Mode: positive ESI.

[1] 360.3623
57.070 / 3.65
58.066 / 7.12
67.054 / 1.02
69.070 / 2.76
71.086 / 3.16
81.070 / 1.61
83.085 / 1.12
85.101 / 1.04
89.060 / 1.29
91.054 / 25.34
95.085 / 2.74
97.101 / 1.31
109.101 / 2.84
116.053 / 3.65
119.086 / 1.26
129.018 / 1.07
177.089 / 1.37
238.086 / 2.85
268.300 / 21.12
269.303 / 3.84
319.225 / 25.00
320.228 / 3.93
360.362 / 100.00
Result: Tentatively Cetalkonium, CCCCCCCCCCCCCCCC[N+](C)(C)Cc1ccccc1 or a related isomer (C25H46N, [M]+). Class: Benzene and substituted derivatives. RT 6.8 min.
Possible structures for C25H46N [M]+ (probability): Cetalkonium, CCCCCCCCCCCCCCCC[N+](C)(C)Cc1ccccc1: 0.56; something else: 0.44
Fragment ions: m/z 360.362 C25H46N+ (precursor); m/z 268.300 C18H38N+ (loss of C7H8); m/z 119.086 C9H11+; m/z 109.101 C8H13+; m/z 97.101 C7H13+; m/z 95.085 C7H11+; m/z 91.054 C7H7+; m/z 85.101 C6H13+; m/z 83.085 C6H11+; m/z 81.070 C6H9+; m/z 71.086 C5H11+; m/z 69.070 C5H9+; m/z 67.054 C5H7+; m/z 58.066 C3H8N+; m/z 57.070 C4H9+

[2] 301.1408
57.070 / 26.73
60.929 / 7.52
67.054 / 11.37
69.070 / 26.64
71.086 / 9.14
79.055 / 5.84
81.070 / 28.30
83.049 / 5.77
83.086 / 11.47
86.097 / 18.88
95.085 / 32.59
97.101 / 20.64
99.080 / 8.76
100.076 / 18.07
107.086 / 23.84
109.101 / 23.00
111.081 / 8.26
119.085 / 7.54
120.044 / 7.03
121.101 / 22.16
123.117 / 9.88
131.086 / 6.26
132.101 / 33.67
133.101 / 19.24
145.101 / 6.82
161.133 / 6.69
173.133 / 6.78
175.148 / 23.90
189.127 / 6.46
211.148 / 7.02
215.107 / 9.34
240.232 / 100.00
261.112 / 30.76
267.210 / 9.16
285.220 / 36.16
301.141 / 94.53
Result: Low-mass fragments fit 173.133 C13H17+, 145.101 C11H13+, 133.101 C10H13+, 123.117 C9H15+, 121.101 C9H13+, 119.085 C9H11+, 111.081 C7H11O+, 109.101 C8H13+, 107.086 C8H11+, 100.076 C5H10NO+, 99.080 C6H11O+, 97.101 C7H13+, 95.085 C7H11+, 86.097 C5H12N+, 83.086 C6H11+, 83.049 C5H7O+, 81.070 C6H9+, 71.086 C5H11+, 69.070 C5H9+, 67.054 C5H7+, 57.070 C4H9+. RT 6.6 min.

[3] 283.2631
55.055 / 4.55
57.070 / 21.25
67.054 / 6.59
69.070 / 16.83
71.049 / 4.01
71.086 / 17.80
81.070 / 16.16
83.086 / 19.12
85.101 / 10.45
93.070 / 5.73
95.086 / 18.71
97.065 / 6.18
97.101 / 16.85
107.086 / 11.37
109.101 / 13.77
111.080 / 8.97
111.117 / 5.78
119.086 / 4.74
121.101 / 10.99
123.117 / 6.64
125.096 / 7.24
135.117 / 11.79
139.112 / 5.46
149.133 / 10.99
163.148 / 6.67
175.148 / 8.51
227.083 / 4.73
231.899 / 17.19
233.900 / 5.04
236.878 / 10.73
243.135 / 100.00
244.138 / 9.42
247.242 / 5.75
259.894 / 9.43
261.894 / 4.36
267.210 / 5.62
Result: The ion is C18H35O2+. RT 6.6 min.
Fragment ions: m/z 247.242 C18H31+ (loss of 2 H2O); m/z 149.133 C11H17+; m/z 139.112 C9H15O+; m/z 135.117 C10H15+; m/z 125.096 C8H13O+; m/z 123.117 C9H15+; m/z 121.101 C9H13+; m/z 119.086 C9H11+; m/z 111.117 C8H15+; m/z 111.080 C7H11O+; m/z 109.101 C8H13+; m/z 107.086 C8H11+; m/z 97.101 C7H13+; m/z 97.065 C6H9O+; m/z 95.086 C7H11+; m/z 93.070 C7H9+; m/z 85.101 C6H13+; m/z 83.086 C6H11+; m/z 81.070 C6H9+; m/z 71.086 C5H11+; m/z 71.049 C4H7O+; m/z 69.070 C5H9+; m/z 67.054 C5H7+; m/z 57.070 C4H9+; m/z 55.055 C4H7+

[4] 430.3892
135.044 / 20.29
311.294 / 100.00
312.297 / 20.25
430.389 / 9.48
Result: Tentatively bis(2-hydroxyethyl)-methyl-(2-octadecanoyloxyethyl)azanium, CCCCCCCCCCCCCCCCCC(=O)OCC[N+](C)(CCO)CCO or a related isomer (C25H52NO4, [M]+). RT 6.8 min.
Possible structures (probability): bis(2-hydroxyethyl)-methyl-(2-octadecanoyloxyethyl)azanium, CCCCCCCCCCCCCCCCCC(=O)OCC[N+](C)(CCO)CCO as [M]+: 0.60; 2-(2-prop-2-enoxyethoxy)ethyl octadecanoate, C=CCOCCOCCOC(=O)CCCCCCCCCCCCCCCCC as [M+NH4]+: 0.04; 2-[2-[2-(methylamino)ethoxy]ethoxy]ethyl octadecanoate, CCCCCCCCCCCCCCCCCC(=O)OCCOCCOCCNC as [M+H]+: 0.03; something else: 0.33
Fragment ions: m/z 430.389 C25H52NO4+ (precursor); m/z 311.294 C20H39O2+

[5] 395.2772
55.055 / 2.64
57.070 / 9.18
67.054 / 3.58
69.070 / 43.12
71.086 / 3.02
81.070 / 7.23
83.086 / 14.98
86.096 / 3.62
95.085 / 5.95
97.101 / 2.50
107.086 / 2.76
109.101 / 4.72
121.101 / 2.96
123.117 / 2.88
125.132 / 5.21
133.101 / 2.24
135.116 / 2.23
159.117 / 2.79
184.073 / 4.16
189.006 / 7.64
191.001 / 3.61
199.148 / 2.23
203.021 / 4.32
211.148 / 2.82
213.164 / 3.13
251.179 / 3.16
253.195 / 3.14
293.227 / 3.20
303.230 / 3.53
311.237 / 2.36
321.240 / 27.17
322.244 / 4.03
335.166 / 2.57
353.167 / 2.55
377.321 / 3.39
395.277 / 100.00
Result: Low-mass fragments fit 159.117 C12H15+, 135.116 C10H15+, 133.101 C10H13+, 125.132 C9H17+, 123.117 C9H15+, 121.101 C9H13+, 109.101 C8H13+, 107.086 C8H11+, 97.101 C7H13+, 95.085 C7H11+, 86.096 C5H12N+, 83.086 C6H11+, 81.070 C6H9+, 71.086 C5H11+, 69.070 C5H9+, 67.054 C5H7+, 57.070 C4H9+, 55.055 C4H7+. RT 6.6 min.

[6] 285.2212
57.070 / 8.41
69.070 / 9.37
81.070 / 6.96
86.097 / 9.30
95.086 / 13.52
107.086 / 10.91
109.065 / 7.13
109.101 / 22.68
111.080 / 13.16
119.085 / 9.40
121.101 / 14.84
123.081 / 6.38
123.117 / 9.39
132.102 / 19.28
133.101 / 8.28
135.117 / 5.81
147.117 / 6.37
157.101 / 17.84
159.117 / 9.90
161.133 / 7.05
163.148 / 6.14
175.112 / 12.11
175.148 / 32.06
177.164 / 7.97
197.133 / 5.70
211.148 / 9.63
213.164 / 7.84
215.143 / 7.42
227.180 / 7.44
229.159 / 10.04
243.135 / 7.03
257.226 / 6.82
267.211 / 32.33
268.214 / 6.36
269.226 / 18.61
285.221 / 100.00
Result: Precursor loses H2O to 267.211, CO to 257.226, C4H8 to 229.159. Low-mass fragments fit 163.148 C12H19+, 161.133 C12H17+, 159.117 C12H15+, 157.101 C12H13+, 147.117 C11H15+, 135.117 C10H15+, 133.101 C10H13+, 123.117 C9H15+, 123.081 C8H11O+, 121.101 C9H13+, 119.085 C9H11+, 111.080 C7H11O+, 109.101 C8H13+, 109.065 C7H9O+, 107.086 C8H11+, 95.086 C7H11+, 81.070 C6H9+, 69.070 C5H9+, 57.070 C4H9+. RT 6.7 min.

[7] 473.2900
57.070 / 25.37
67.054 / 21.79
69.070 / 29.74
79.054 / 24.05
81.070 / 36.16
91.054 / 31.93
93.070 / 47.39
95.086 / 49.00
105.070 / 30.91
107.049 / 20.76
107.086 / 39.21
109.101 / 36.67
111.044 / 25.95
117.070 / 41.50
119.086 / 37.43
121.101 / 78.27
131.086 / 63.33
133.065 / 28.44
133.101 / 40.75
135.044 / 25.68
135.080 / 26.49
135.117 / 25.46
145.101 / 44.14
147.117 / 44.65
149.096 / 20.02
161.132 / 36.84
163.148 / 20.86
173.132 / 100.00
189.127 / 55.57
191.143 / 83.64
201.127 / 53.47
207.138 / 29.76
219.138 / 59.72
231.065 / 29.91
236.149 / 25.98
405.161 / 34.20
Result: Ion formula probably C28H41O6+. RT 6.7 min.
Fragment ions: m/z 231.065 C13H11O4+; m/z 219.138 C14H19O2+; m/z 207.138 C13H19O2+; m/z 201.127 C14H17O+; m/z 191.143 C13H19O+; m/z 189.127 C13H17O+; m/z 173.132 C13H17+; m/z 163.148 C12H19+; m/z 161.132 C12H17+; m/z 149.096 C10H13O+; m/z 147.117 C11H15+; m/z 145.101 C11H13+; m/z 135.117 C10H15+; m/z 135.080 C9H11O+; m/z 135.044 C8H7O2+; m/z 133.101 C10H13+; m/z 133.065 C9H9O+; m/z 131.086 C10H11+; m/z 121.101 C9H13+; m/z 119.086 C9H11+; m/z 117.070 C9H9+; m/z 111.044 C6H7O2+; m/z 109.101 C8H13+; m/z 107.086 C8H11+; m/z 107.049 C7H7O+; m/z 105.070 C8H9+; m/z 95.086 C7H11+; m/z 93.070 C7H9+; m/z 91.054 C7H7+; m/z 81.070 C6H9+; m/z 79.054 C6H7+; m/z 69.070 C5H9+; m/z 67.054 C5H7+; m/z 57.070 C4H9+

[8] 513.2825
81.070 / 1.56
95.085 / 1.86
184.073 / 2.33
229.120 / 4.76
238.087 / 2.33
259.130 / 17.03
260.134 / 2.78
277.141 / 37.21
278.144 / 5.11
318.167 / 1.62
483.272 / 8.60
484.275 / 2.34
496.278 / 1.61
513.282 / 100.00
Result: Ion formula probably C28H42NaO7+. RT 6.7 min.
Fragment ions: m/z 513.282 C28H42NaO7+ (precursor); m/z 483.272 C27H40NaO6+ (loss of CH2O); m/z 277.141 C14H22NaO4+; m/z 259.130 C14H20NaO3+; m/z 229.120 C13H18NaO2+; m/z 95.085 C7H11+; m/z 81.070 C6H9+

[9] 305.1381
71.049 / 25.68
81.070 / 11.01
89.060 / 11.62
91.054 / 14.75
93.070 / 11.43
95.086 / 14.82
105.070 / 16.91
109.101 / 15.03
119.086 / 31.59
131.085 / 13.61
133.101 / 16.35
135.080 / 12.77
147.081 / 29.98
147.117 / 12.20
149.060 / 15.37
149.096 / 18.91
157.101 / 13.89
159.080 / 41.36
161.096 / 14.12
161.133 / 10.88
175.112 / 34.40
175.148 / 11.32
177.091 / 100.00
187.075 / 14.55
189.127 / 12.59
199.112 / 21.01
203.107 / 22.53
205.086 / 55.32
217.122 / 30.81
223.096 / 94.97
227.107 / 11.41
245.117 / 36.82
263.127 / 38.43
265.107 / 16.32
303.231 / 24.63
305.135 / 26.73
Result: Ion formula probably C17H21O5+. RT 6.8 min.
Fragment ions: m/z 305.135 C17H21O5+ (precursor); m/z 265.107 C14H17O5+ (loss of C3H4); m/z 263.127 C15H19O4+ (loss of C2H2O); m/z 245.117 C15H17O3+ (loss of C2H4O2); m/z 227.107 C15H15O2+ (loss of C2H6O3); m/z 223.096 C12H15O4+ (loss of C5H6O); m/z 217.122 C14H17O2+ (loss of C3H4O3); m/z 205.086 C12H13O3+; m/z 203.107 C13H15O2+; m/z 199.112 C14H15O+; m/z 189.127 C13H17O+; m/z 187.075 C12H11O2+; m/z 177.091 C11H13O2+; m/z 175.148 C13H19+; m/z 175.112 C12H15O+; m/z 161.133 C12H17+; m/z 161.096 C11H13O+; m/z 159.080 C11H11O+; m/z 157.101 C12H13+; m/z 149.096 C10H13O+; m/z 149.060 C9H9O2+; m/z 147.117 C11H15+; m/z 147.081 C10H11O+; m/z 135.080 C9H11O+; m/z 133.101 C10H13+; m/z 131.085 C10H11+; m/z 119.086 C9H11+; m/z 109.101 C8H13+; m/z 105.070 C8H9+; m/z 95.086 C7H11+; m/z 93.070 C7H9+; m/z 91.054 C7H7+; m/z 81.070 C6H9+; m/z 71.049 C4H7O+

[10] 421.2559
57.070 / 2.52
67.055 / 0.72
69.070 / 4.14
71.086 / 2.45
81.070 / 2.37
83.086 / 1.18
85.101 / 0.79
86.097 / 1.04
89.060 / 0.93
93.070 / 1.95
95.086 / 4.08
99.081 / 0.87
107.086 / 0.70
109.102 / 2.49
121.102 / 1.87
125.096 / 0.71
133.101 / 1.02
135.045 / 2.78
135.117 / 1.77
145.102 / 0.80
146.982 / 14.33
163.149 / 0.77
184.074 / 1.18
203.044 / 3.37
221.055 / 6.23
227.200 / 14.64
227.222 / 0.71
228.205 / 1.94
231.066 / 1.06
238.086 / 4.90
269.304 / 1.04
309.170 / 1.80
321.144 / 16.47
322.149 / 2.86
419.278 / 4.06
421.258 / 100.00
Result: Low-mass fragments fit 135.117 C10H15+, 133.101 C10H13+, 121.102 C9H13+, 95.086 C7H11+, 93.070 C7H9+, 89.060 C4H9O2+, 86.097 C5H12N+, 83.086 C6H11+, 81.070 C6H9+, 71.086 C5H11+, 69.070 C5H9+, 57.070 C4H9+. RT 6.8 min.

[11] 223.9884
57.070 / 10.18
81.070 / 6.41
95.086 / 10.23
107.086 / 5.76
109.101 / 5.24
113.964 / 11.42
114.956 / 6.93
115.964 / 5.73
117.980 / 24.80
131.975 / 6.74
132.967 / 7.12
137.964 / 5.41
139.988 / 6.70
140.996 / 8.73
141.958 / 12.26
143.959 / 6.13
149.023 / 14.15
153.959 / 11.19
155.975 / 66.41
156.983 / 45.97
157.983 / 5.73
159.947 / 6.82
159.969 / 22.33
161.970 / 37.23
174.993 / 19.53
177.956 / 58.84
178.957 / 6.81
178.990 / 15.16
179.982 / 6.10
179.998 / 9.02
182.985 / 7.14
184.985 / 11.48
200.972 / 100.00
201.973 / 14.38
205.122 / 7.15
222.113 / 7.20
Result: Likely inorganic or metal-containing ion. RT 6.6 min.

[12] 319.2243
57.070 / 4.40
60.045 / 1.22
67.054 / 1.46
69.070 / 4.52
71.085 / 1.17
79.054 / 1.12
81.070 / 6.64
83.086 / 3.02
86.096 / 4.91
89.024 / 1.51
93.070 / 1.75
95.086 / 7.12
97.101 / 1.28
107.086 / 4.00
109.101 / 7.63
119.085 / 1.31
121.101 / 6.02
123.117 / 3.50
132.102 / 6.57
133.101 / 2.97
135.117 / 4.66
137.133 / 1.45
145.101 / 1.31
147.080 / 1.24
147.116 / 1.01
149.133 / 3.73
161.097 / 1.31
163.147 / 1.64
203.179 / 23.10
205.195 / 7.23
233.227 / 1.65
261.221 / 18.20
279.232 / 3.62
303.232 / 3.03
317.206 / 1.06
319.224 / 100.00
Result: Low-mass fragments fit 149.133 C11H17+, 147.080 C10H11O+, 137.133 C10H17+, 135.117 C10H15+, 132.102 C6H14NO2+, 123.117 C9H15+, 121.101 C9H13+, 119.085 C9H11+, 109.101 C8H13+, 107.086 C8H11+, 97.101 C7H13+, 95.086 C7H11+, 93.070 C7H9+, 89.024 C3H5O3+, 86.096 C5H12N+, 83.086 C6H11+, 81.070 C6H9+, 71.085 C5H11+, 69.070 C5H9+, 67.054 C5H7+, 60.045 C2H6NO+, 57.070 C4H9+. RT 6.7 min.

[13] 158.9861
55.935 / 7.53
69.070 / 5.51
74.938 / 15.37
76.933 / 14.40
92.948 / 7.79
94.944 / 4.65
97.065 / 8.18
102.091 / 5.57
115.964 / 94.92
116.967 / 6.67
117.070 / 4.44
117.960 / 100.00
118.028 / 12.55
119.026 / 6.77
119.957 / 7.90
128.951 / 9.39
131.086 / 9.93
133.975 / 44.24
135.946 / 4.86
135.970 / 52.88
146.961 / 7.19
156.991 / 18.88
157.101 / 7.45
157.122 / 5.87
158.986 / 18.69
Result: Likely inorganic or metal-containing ion. RT 6.7 min.

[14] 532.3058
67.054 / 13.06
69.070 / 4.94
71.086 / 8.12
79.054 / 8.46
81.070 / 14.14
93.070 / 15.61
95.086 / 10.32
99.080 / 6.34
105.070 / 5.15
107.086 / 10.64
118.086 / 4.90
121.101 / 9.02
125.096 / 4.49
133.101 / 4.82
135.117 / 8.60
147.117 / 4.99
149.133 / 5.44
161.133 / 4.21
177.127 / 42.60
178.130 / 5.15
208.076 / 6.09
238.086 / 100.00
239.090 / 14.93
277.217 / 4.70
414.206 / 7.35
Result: Ranked ion formulas (unconfirmed): C33H42NO5+ (score 0.65, explains 91%). Under C33H42NO5+: fragments: 414.206 C27H28NO3+, 277.217 C18H29O2+, 238.086 C15H12NO2+, 208.076 C14H10NO+, 177.127 C12H17O+, 161.133 C12H17+, 149.133 C11H17+, 147.117 C11H15+, 135.117 C10H15+, 133.101 C10H13+, 125.096 C8H13O+, 121.101 C9H13+, 118.086 C5H12NO2+, 107.086 C8H11+, 105.070 C8H9+, 99.080 C6H11O+, 95.086 C7H11+, 93.070 C7H9+, 81.070 C6H9+, 79.054 C6H7+, 71.086 C5H11+, 69.070 C5H9+, 67.054 C5H7+. RT 6.7 min.

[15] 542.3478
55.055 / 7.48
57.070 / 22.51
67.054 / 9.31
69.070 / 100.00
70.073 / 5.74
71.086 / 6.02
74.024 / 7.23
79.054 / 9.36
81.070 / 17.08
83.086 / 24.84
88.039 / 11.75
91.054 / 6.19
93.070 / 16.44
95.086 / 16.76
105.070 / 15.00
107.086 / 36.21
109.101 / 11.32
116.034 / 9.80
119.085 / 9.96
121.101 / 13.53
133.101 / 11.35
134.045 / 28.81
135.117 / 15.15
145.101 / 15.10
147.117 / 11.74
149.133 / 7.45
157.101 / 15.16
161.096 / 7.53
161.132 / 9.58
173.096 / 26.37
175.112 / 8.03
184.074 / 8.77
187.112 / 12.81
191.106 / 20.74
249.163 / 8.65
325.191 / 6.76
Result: Ranked ion formulas (unconfirmed): C32H48NO6+ (score 0.86, explains 100%). Under C32H48NO6+: fragment formulas: 249.163 C19H21+, 191.106 C12H15O2+, 187.112 C13H15O+, 175.112 C12H15O+, 173.096 C12H13O+, 161.132 C12H17+, 161.096 C11H13O+, 157.101 C12H13+, 149.133 C11H17+, 147.117 C11H15+, 145.101 C11H13+, 135.117 C10H15+, 134.045 C4H8NO4+, 133.101 C10H13+, 121.101 C9H13+, 119.085 C9H11+, 116.034 C4H6NO3+, 109.101 C8H13+, 107.086 C8H11+, 105.070 C8H9+, 95.086 C7H11+, 93.070 C7H9+, 91.054 C7H7+, 88.039 C3H6NO2+, 83.086 C6H11+, 81.070 C6H9+, 79.054 C6H7+, 74.024 C2H4NO2+, 71.086 C5H11+, 69.070 C5H9+, 67.054 C5H7+, 57.070 C4H9+, 55.055 C4H7+. RT 6.6 min.

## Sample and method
The study covers: Alternaria sp. CIGOM4, Penicillium echinulatum CONTIG4, Biatriospora sp. CIGOM2, Penicillium sp. CIGOM10
Mass spectrometer: Q Exactive Plus
Run details: material: rice culture organic extract
Data set: CIGOM SELECTED 15 g 20210726 MASSIVE
